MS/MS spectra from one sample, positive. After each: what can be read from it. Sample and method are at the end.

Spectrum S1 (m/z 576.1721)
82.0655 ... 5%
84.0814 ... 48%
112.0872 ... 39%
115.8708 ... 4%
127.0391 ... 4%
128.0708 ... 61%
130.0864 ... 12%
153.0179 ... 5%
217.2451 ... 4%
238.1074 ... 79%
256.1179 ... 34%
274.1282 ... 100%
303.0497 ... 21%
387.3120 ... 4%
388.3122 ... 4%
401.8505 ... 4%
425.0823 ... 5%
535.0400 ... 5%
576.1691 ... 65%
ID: C27H30NO13+; most likely C27H29NO13 as [M+H]+. No structure assigned. This scan alone may not settle the call. Confidence 0.81. RT 254 s.
Ranked candidates for C27H29NO13 [M+H]+: 13% O=C(CC1CCCN1)OCC1OC(Oc2c(-c3ccc(O)c(O)c3)oc3cc(O)cc(O)c3c2=O)C(O)C(O)C1O (in silico); 87% none of these

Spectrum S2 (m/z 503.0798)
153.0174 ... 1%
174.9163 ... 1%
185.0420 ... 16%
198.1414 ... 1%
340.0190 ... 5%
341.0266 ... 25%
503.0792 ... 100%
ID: Neutral losses: C6H10O5 to 341.0266. [M+Na]+ of C21H20O13; a weak lead is Myricetin-3-O-galactoside, O=c1c(OC2OC(CO)C(O)C(O)C2O)c(-c2cc(O)c(O)c(O)c2)oc2cc(O)cc(O)c12 or something close to it. Likely class: Flavonoids. Confidence 0.65. RT 255 s.
Ranked candidates for C21H20O13 [M+Na]+: 65% Myricetin-3-O-galactoside, O=c1c(OC2OC(CO)C(O)C(O)C2O)c(-c2cc(O)c(O)c(O)c2)oc2cc(O)cc(O)c12; 35% none of these

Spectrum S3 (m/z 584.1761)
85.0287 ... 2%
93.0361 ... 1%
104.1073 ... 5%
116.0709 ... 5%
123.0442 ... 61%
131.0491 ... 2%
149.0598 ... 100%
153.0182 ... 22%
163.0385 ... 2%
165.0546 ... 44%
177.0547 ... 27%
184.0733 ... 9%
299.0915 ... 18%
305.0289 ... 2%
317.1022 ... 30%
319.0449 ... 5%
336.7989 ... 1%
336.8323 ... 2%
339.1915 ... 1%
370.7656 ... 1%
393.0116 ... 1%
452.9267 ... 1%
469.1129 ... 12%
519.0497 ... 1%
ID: By mass alone: 123.0442 C7H7O2+, 104.1073 C5H14NO+. Candidate ion formulas, none certain: C29H30NO12+ (score 0.52, explains 94%). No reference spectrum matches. RT 255 s.

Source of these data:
Source: Hoffmannseggia drepanocarpa
MS platform: Orbitrap Fusion
Study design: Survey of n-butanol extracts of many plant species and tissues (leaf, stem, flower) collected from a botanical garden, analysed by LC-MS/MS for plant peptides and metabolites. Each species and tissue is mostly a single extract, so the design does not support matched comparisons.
Setting: botanical garden, adult live plants
Project: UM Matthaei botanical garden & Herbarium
Tags: Plant peptides
